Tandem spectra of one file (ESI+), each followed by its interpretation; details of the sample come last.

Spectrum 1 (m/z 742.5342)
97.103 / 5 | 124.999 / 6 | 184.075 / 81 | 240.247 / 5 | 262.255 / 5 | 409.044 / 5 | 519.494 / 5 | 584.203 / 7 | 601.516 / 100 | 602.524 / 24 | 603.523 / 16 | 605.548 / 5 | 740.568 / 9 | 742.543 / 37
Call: Ion formula probably C39H78NNaO8P+. Another ion of the same compound would help confirm this. Estimated probability 0.56. Elutes at 10.4 min.
Assigned peaks: 742.543 = C39H78NNaO8P+ precursor; 605.548 = C37H74NaO4+; 601.516 = C37H70NaO4+; 519.494 = C38H63+

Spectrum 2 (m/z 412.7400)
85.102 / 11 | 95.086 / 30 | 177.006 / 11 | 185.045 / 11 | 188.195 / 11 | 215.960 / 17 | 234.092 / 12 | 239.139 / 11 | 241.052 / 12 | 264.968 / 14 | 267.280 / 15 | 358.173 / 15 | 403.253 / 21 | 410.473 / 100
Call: Fragments with one fitting formula: 95.086 C7H11+. No confident formula. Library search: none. Elutes at 11.8 min.

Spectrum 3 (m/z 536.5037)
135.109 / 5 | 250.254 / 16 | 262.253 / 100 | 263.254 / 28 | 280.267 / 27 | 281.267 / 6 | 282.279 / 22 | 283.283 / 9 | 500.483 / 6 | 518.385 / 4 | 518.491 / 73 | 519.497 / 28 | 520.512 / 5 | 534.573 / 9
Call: Ion formula C34H66NO3+; adduct and structure open. This scan alone may not settle the call. Elutes at 13.0 min.

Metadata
Organism: Mus musculus
Instrument: maXis
Treatment: control with PIC
Material: small intestine
Title: CalTech murine model autism study
